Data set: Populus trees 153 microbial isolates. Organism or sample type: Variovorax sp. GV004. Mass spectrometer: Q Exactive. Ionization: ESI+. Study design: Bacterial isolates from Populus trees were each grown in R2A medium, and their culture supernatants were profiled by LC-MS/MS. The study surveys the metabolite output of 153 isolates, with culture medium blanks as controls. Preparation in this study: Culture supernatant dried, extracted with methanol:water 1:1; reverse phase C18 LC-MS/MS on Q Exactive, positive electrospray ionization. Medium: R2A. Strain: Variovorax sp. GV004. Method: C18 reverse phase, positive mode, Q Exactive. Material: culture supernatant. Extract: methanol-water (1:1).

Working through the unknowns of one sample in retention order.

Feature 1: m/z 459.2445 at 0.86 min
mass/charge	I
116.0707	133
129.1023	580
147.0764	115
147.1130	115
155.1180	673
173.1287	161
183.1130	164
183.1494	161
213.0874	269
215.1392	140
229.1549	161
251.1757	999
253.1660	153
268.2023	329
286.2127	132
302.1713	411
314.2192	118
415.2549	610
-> C20H35N4O8+; most likely C20H34N4O8 as [M+H]+. No structure assigned.
Peak assignments: 415.2549 C19H35N4O6+ (CO2 lost); 302.1713 C13H24N3O5+; 286.2127 C14H28N3O3+; 268.2023 C14H26N3O2+; 253.1660 C12H21N4O2+; 251.1757 C14H23N2O2+; 229.1549 C11H21N2O3+; 215.1392 C10H19N2O3+; 213.0874 C9H13N2O4+; 183.1494 C10H19N2O+; 183.1130 C9H15N2O2+; 173.1287 C8H17N2O2+; 155.1180 C8H15N2O+; 147.1130 C6H15N2O2+; 147.0764 C5H11N2O3+; 116.0707 C5H10NO2+

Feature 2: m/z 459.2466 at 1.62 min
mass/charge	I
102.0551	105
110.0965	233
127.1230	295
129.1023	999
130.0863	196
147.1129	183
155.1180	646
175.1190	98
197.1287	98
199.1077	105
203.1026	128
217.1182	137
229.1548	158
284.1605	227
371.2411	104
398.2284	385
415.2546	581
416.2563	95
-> Best ion formula, uncertain: C20H35N4O8+. A better scan would help confirm this.
Peak assignments: 415.2546 C19H35N4O6+ (CO2 lost); 398.2284 C19H32N3O6+ (CH3NO2 lost); 371.2411 C18H33N3O5+•; 284.1605 C13H22N3O4+; 229.1548 C11H21N2O3+; 217.1182 C9H17N2O4+; 203.1026 C8H15N2O4+; 199.1077 C9H15N2O3+; 197.1287 C10H17N2O2+; 175.1190 C6H15N4O2+; 155.1180 C8H15N2O+; 147.1129 C6H15N2O2+; 130.0863 C6H12NO2+; 127.1230 C7H15N2+; 110.0965 C7H12N+; 102.0551 C4H8NO2+

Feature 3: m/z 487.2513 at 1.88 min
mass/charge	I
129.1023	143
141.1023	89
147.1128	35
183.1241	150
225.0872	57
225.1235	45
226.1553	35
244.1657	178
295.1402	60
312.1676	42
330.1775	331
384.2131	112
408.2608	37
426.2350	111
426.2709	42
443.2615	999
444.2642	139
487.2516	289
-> Mass differences fit CO2 to 443.2615. Low-mass fragments fit 141.1023 C7H13N2O+.

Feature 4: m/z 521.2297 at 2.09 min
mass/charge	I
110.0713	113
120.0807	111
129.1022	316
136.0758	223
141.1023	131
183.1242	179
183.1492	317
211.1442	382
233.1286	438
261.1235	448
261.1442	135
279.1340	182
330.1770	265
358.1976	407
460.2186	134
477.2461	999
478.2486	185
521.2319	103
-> Low-mass fragments fit 141.1023 C7H13N2O+, 136.0758 C8H10NO+, 110.0713 C5H8N3+.

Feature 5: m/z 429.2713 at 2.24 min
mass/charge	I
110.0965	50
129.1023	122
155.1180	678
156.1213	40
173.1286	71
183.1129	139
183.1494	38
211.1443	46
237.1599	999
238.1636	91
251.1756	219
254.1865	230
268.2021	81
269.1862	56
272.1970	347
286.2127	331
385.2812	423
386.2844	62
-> Best ion formula, uncertain: C20H37N4O6+.
Peak assignments: 385.2812 C19H37N4O4+ (CO2 lost); 286.2127 C14H28N3O3+; 272.1970 C13H26N3O3+; 269.1862 C14H25N2O3+; 268.2021 C14H26N3O2+; 254.1865 C13H24N3O2+; 251.1756 C14H23N2O2+; 237.1599 C13H21N2O2+; 211.1443 C11H19N2O2+; 183.1129 C9H15N2O2+; 173.1286 C8H17N2O2+; 155.1180 C8H15N2O+; 110.0965 C7H12N+

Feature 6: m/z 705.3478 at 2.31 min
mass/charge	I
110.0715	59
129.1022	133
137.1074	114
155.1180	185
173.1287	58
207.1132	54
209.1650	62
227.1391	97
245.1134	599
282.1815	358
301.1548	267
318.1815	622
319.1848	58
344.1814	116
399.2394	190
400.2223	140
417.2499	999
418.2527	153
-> Low-mass fragments fit 173.1287 C8H17N2O2+, 155.1180 C8H15N2O+, 137.1074 C8H13N2+, 110.0715 C5H8N3+.

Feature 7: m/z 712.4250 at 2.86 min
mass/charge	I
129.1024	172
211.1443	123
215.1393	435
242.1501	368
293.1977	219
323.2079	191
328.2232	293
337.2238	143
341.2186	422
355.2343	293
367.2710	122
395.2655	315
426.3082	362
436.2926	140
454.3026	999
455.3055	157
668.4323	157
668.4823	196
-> Not annotated.

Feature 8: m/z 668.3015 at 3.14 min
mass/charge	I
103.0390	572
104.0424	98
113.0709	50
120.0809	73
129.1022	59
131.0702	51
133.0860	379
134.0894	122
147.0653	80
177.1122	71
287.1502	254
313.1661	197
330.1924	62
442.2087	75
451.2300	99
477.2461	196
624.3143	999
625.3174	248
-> Best ion formula, uncertain: C30H43N7NaO9+.
Peak assignments: 624.3143 C29H43N7NaO7+ (CO2 lost); 147.0653 C6H11O4+; 133.0860 C6H13O3+; 131.0702 C6H11O3+; 113.0709 C5H9N2O+; 103.0390 C4H7O3+

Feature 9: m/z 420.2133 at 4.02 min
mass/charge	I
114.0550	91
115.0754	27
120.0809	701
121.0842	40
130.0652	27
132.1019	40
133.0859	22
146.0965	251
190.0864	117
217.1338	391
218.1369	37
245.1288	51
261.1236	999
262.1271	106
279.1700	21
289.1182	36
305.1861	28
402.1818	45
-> C21H30N3O6+; most likely C21H29N3O6 as [M+H]+. No structure assigned.
Peak assignments: 261.1236 C14H17N2O3+; 245.1288 C14H17N2O2+; 217.1338 C13H17N2O+; 190.0864 C11H12NO2+; 146.0965 C10H12N+; 132.1019 C6H14NO2+; 114.0550 C5H8NO2+
